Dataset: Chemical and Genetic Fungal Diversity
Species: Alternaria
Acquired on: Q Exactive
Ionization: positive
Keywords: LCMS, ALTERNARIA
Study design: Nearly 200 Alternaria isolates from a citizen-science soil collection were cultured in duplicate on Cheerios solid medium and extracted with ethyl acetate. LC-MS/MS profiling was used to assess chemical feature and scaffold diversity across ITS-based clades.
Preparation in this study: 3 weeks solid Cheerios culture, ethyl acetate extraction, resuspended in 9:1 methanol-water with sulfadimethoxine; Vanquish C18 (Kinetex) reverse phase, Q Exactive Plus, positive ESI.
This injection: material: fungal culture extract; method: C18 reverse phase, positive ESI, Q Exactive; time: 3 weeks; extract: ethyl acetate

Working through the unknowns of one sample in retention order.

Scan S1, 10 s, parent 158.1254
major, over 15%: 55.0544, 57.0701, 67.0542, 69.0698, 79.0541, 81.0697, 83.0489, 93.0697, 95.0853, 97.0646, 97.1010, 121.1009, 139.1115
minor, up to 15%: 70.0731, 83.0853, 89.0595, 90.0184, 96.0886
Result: Ion C9H17O2+, likely [M+H]+ of C9H16O2; structure open. Likely class: Lactones. The selected precursor is its M+1 isotope peak.

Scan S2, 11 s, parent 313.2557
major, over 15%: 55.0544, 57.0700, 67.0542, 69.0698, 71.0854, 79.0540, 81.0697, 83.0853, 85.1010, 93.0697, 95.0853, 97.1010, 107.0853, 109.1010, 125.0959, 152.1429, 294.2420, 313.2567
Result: By mass alone: 97.1010 C7H13+, 95.0853 C7H11+, 83.0853 C6H11+, 81.0697 C6H9+, 69.0698 C5H9+, 67.0542 C5H7+, 57.0700 C4H9+, 55.0544 C4H7+.

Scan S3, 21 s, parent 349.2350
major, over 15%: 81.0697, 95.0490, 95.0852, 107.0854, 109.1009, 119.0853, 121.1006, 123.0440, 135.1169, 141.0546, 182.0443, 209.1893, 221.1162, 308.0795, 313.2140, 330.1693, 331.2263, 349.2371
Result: Fragments: 221.1162 C13H17O3+, 123.0440 C7H7O2+, 81.0697 C6H9+. Ion C21H33O4+, likely [M+H]+ of C21H32O4; structure open.
